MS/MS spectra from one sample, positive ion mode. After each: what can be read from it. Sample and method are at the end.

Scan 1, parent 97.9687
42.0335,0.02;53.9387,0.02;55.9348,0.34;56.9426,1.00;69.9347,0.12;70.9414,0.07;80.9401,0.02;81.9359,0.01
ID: Reads as inorganic or metal-containing ion.

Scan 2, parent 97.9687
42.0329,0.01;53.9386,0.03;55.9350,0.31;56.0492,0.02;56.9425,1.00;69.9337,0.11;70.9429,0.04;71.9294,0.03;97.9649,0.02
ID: Reads as inorganic or metal-containing ion.

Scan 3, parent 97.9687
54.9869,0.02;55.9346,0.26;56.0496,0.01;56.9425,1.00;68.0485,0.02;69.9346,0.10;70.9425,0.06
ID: Reads as inorganic or metal-containing ion.

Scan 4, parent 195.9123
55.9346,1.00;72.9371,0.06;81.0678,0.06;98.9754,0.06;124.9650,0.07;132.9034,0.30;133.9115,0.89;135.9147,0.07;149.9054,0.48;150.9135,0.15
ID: Reads as inorganic or metal-containing ion.

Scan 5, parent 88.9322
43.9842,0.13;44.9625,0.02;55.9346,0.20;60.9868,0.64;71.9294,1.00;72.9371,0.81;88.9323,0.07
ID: Reads as inorganic or metal-containing ion.

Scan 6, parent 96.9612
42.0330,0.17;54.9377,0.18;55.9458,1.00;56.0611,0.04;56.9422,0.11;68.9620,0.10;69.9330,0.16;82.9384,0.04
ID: Reads as inorganic or metal-containing ion.

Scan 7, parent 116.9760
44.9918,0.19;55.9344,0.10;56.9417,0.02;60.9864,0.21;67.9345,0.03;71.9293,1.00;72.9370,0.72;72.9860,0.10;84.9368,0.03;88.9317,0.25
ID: Reads as inorganic or metal-containing ion.

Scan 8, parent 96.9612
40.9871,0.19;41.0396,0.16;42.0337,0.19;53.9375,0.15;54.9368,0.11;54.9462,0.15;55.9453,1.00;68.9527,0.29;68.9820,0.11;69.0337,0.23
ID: Reads as inorganic or metal-containing ion.

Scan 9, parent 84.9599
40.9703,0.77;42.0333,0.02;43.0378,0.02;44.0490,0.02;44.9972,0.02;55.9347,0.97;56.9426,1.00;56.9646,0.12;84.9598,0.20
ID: Reads as inorganic or metal-containing ion.

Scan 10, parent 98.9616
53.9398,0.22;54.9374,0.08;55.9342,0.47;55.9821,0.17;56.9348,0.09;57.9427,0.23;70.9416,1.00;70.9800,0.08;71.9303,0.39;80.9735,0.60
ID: Reads as inorganic or metal-containing ion.

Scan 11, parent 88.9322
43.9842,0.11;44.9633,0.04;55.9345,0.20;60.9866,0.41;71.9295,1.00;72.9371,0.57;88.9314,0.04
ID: Reads as inorganic or metal-containing ion.

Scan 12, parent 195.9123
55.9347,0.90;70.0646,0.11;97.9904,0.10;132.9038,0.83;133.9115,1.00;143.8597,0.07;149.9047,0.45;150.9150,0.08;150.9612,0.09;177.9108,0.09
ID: Reads as inorganic or metal-containing ion.

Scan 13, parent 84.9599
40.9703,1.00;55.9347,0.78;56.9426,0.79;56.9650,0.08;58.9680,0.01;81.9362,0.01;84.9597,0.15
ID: Reads as inorganic or metal-containing ion.

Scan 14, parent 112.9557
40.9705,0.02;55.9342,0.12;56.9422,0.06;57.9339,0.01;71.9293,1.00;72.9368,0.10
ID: Reads as inorganic or metal-containing ion.

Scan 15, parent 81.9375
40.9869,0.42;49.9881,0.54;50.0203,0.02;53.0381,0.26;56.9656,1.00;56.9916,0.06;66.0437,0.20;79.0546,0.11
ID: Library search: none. No confident formula.

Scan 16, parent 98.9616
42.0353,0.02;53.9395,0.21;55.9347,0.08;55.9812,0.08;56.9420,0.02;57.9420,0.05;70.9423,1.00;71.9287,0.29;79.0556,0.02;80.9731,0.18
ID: Reads as inorganic or metal-containing ion.

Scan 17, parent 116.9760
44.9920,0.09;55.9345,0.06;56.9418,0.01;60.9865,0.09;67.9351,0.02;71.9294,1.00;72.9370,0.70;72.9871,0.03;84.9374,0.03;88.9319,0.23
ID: Reads as inorganic or metal-containing ion.

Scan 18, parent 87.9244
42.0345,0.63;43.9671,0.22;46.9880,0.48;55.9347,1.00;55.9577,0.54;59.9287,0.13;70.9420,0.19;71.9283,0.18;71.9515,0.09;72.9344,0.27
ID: Reads as inorganic or metal-containing ion.

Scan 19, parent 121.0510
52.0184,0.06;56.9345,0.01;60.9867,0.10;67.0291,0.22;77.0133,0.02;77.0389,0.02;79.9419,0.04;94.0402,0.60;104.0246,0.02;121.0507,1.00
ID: Likely Purine, c1ncc2nc[nH]c2n1 (C5H4N4, [M+H]+). Class: Diazines.
Annotated peaks: 121.0507: C5H5N4+ (precursor); 94.0402: C4H4N3+ (loss of HCN); 67.0291: C3H3N2+ (loss of C2H2N2); 52.0184: C3H2N+ (loss of C2H3N3)
Structure candidates for C5H4N4 [M+H]+, most likely first: Purine, c1ncc2nc[nH]c2n1 (0.80); 4-aminopyrimidine-5-carbonitrile, N#Cc1cncnc1N (0.04); 1H-pyrrolo[2,3-d]imidazol-5-imine, N=C1C=c2[nH]cnc2=N1 (0.03); other (0.13)

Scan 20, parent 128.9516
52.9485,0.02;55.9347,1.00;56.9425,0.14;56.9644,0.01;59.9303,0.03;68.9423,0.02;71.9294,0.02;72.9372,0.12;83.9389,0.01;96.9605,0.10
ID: Reads as inorganic or metal-containing ion.

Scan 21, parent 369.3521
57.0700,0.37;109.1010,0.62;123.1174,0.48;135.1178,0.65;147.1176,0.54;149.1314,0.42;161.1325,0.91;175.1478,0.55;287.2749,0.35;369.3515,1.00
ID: [M+H-H2O]+ of C27H46O; best candidate, uncertain: Cholesterol, CC(C)CCCC(C)C1CCC2C3CC=C4CC(O)CCC4(C)C3CCC12C.
Annotated peaks: 369.3515: C27H45+ (precursor); 175.1478: C13H19+; 161.1325: C12H17+; 149.1314: C11H17+; 147.1176: C11H15+; 123.1174: C9H15+; 109.1010: C8H13+; 57.0700: C4H9+
Structure candidates for C27H46O [M+H-H2O]+, most likely first: Cholesterol, CC(C)CCCC(C)C1CCC2C3CC=C4CC(O)CCC4(C)C3CCC12C (0.58); other (0.42)

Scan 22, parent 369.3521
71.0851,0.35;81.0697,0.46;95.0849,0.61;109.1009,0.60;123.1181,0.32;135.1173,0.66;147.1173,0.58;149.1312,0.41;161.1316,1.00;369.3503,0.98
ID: [M+H-2H2O]+ of C27H48O2; a weak lead is 5-beta-cholestan-3-beta,6-beta-diol, CC(C)CCCC(C)C1CCC2C3CC(O)C4CC(O)CCC4(C)C3CCC12C or something close to it.
Annotated peaks: 369.3503: C27H45+ (precursor); 161.1316: C12H17+; 147.1173: C11H15+; 135.1173: C10H15+; 109.1009: C8H13+; 95.0849: C7H11+; 81.0697: C6H9+; 71.0851: C5H11+
Structure candidates, most likely first: Cholesterol, CC(C)CCCC(C)C1CCC2C3CC=C4CC(O)CCC4(C)C3CCC12C as [M+H-H2O]+ (0.30); 5-beta-cholestan-3-beta,6-beta-diol, CC(C)CCCC(C)C1CCC2C3CC(O)C4CC(O)CCC4(C)C3CCC12C as [M+H-2H2O]+ (0.05); other (0.65)

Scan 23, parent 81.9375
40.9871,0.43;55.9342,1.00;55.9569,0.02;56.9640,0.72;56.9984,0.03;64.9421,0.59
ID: Reads as inorganic or metal-containing ion.

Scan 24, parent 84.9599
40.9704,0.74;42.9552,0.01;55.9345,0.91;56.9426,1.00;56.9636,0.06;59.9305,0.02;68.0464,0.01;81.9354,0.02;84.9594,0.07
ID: Reads as inorganic or metal-containing ion.

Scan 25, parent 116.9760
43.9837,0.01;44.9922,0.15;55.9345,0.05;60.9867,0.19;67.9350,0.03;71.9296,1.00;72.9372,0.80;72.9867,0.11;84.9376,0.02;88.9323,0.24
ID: Reads as inorganic or metal-containing ion.

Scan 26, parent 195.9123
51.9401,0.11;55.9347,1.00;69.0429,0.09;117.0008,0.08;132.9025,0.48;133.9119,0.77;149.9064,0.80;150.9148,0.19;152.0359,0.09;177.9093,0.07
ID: Reads as inorganic or metal-containing ion.

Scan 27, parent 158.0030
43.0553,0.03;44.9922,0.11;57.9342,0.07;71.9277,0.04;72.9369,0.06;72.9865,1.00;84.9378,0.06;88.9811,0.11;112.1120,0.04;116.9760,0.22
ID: Reads as inorganic or metal-containing ion.

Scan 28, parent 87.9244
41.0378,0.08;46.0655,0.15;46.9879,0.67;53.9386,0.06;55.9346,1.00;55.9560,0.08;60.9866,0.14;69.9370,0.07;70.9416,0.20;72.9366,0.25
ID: Reads as inorganic or metal-containing ion.

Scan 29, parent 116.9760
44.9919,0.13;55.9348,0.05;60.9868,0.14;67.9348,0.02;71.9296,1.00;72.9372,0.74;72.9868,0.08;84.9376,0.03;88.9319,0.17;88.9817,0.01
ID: Reads as inorganic or metal-containing ion.

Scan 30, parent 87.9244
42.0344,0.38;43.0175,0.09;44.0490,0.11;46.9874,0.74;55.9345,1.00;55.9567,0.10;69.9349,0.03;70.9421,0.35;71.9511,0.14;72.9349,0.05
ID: Reads as inorganic or metal-containing ion.

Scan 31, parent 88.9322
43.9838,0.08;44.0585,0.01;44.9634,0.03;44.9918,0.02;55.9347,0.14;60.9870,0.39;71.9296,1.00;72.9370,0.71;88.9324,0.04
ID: Reads as inorganic or metal-containing ion.

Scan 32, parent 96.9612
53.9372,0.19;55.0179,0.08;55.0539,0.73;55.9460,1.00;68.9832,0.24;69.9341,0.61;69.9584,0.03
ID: Reads as inorganic or metal-containing ion.

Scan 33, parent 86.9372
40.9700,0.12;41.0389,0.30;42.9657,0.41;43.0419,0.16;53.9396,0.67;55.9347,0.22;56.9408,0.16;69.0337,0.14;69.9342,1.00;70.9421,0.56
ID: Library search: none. No confident formula.

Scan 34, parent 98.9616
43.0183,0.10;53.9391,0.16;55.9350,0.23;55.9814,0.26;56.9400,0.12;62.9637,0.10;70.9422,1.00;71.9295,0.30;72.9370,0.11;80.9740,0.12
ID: Reads as inorganic or metal-containing ion.

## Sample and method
Source: Homo sapiens
Mass spectrometer: 6545 Q-TOF LC/MS
Study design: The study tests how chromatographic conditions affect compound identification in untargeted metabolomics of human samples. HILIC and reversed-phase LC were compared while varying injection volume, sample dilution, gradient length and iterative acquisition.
Run details: dose: 15 uL injection
Project: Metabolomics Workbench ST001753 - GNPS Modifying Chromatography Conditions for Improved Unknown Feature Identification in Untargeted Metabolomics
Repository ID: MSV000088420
